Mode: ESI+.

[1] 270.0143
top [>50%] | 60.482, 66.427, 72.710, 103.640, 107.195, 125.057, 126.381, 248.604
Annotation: Reads as siloxane background ion. This scan alone may not settle the call. Eluted at 15.5 min.

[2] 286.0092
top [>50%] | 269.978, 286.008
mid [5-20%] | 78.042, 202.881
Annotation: Reads as inorganic or metal-containing ion. This scan alone may not settle the call. Eluted at 15.6 min.

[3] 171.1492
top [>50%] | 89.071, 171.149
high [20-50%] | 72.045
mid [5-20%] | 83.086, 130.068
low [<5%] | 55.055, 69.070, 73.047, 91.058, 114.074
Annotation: Likely formula C9H18N2O ([M+H]+, ion C9H19N2O+). Eluted at 15.3 min.
Fragment ions: 72.045 C3H6NO+; 83.086 C6H11+; 89.071 C3H9N2O+; 171.149 precursor
Candidates for C9H18N2O [M+H]+, with the chance of each: 3-Cyclohexyl-1,1-dimethylurea, CN(C)C(=O)NC1CCCCC1, p=0.15; not listed, p=0.85

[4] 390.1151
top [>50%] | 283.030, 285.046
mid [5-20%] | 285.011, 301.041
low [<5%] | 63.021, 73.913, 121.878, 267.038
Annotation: Tentative formulas, best first: C17H21NNaO8+ 0.11. Eluted at 15.7 min.

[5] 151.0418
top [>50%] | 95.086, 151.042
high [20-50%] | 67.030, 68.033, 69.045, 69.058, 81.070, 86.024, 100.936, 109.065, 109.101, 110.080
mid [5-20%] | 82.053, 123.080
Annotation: No annotation. Eluted at 16.0 min.

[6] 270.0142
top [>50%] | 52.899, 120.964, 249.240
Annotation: Reads as siloxane background ion. This scan alone may not settle the call. Eluted at 15.7 min.

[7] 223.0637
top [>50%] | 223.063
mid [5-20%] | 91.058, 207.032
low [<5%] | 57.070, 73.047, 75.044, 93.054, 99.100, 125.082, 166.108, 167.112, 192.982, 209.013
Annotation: Reads as siloxane background ion. Eluted at 16.0 min.

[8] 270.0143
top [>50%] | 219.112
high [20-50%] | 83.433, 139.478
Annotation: Reads as siloxane background ion. This scan alone may not settle the call. Eluted at 16.0 min.

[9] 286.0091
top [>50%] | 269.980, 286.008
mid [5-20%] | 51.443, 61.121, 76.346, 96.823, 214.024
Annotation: Reads as inorganic or metal-containing ion. This scan alone may not settle the call. Eluted at 15.9 min.

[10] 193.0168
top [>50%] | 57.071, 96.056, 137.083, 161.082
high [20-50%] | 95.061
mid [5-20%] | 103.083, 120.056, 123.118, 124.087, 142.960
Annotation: No confident match or formula. Eluted at 15.6 min.

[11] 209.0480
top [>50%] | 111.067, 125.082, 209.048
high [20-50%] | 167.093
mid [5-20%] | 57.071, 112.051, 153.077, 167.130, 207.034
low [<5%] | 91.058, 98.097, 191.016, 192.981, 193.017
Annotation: Reads as metal adduct ion. This scan alone may not settle the call. Eluted at 16.0 min.

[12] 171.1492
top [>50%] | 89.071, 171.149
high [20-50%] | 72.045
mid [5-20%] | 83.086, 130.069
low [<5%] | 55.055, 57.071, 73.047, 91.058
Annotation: Likely formula C9H18N2O ([M+H]+, ion C9H19N2O+). Eluted at 15.7 min.
Fragment ions: 55.055 C4H7+; 72.045 C3H6NO+; 83.086 C6H11+; 89.071 C3H9N2O+; 171.149 precursor
Candidates for C9H18N2O [M+H]+, with the chance of each: 3-Cyclohexyl-1,1-dimethylurea, CN(C)C(=O)NC1CCCCC1, p=0.15; not listed, p=0.85

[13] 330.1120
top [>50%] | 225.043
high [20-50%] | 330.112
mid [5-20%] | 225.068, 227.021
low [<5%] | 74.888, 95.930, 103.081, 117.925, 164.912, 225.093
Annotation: Reads as siloxane background ion. Eluted at 15.9 min.

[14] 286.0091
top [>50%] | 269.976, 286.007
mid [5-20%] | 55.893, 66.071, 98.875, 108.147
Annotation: Reads as inorganic or metal-containing ion. Eluted at 16.0 min.

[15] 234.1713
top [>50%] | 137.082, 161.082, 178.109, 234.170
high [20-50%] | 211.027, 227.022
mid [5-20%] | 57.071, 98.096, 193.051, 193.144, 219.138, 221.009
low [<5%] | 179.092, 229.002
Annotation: Best ion formula, uncertain: C12H20N5+. The call may need more than this one scan. Eluted at 15.7 min.
Fragment ions: 57.071 C4H9+; 98.096 C6H12N+; 137.082 C6H9N4+; 161.082 C8H9N4+; 178.109 C8H12N5+; 193.144 C10H17N4+; 234.170 precursor

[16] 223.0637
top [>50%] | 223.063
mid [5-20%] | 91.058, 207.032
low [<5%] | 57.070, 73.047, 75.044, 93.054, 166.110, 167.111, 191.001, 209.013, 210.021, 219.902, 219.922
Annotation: Reads as siloxane background ion. Eluted at 15.5 min.

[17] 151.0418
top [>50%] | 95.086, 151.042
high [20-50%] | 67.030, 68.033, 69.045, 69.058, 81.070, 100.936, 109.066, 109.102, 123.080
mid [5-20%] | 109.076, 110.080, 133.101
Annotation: Not annotated. Eluted at 15.5 min.

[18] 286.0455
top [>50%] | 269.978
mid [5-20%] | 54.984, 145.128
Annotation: Reads as inorganic or metal-containing ion. This scan alone may not settle the call. Eluted at 16.0 min.

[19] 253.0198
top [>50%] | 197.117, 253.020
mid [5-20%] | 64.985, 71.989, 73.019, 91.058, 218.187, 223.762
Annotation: Probably not a sample metabolite as such: iron adduct ion, FeC7H17O4S+. This scan alone may not settle the call. Eluted at 15.9 min.

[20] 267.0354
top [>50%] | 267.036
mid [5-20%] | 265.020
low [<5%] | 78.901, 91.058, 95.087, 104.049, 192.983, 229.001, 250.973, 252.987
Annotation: Reads as metal adduct ion. This scan alone may not settle the call. Eluted at 15.6 min.

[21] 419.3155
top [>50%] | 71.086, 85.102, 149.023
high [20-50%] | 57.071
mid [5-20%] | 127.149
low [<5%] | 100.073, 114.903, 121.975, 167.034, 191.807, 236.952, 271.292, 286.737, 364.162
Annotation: Likely formula C26H42O4 ([M+H]+, ion C26H43O4+). Class: Benzene and substituted derivatives. Eluted at 15.7 min.
Fragment ions: 57.071 C4H9+; 71.086 C5H11+; 85.102 C6H13+; 127.149 C9H19+; 149.023 C8H5O3+; 167.034 C8H7O4+
Candidates for C26H42O4 [M+H]+, with the chance of each: Diisononyl phthalate, CC(C)CCCCCCOC(=O)c1ccccc1C(=O)OCCCCCCC(C)C, p=0.30; Bis(3,5,5-trimethylhexyl) phthalate, CC(CCOC(=O)c1ccccc1C(=O)OCCC(C)CC(C)(C)C)CC(C)(C)C, p=0.05; bis(2,4-dimethylheptyl) benzene-1,2-dicarboxylate, CCCC(C)CC(C)COC(=O)c1ccccc1C(=O)OCC(C)CC(C)CCC, p=0.03; not listed, p=0.62

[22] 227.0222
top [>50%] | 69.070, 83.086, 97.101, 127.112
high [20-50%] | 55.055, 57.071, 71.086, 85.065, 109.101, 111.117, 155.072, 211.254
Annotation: Reads as siloxane background ion. This scan alone may not settle the call. Eluted at 15.9 min.

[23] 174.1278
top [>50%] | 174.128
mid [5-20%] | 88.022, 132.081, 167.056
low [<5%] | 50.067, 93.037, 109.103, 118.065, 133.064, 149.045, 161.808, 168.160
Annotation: Best ion formula, uncertain: C12H16N+. Eluted at 15.5 min.

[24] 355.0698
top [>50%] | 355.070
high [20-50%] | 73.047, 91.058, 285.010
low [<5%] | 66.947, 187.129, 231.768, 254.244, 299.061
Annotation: Reads as siloxane background ion. Eluted at 15.5 min.

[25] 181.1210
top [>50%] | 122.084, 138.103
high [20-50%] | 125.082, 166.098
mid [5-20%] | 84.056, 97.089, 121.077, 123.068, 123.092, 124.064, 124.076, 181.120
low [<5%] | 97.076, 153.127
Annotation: By mass alone: 166.098 C8H12N3O+, 138.103 C7H12N3+, 125.082 C5H9N4+, 124.076 C7H10NO+, 123.092 C7H11N2+, 121.077 C7H9N2+. Eluted at 15.9 min.

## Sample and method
Instrument: Q Exactive HF
Preparation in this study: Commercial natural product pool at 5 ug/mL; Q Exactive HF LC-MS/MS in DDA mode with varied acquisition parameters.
Sample: method: DDA, NCE 20; dose: 5 ug/mL; material: commercial natural products pool
Project: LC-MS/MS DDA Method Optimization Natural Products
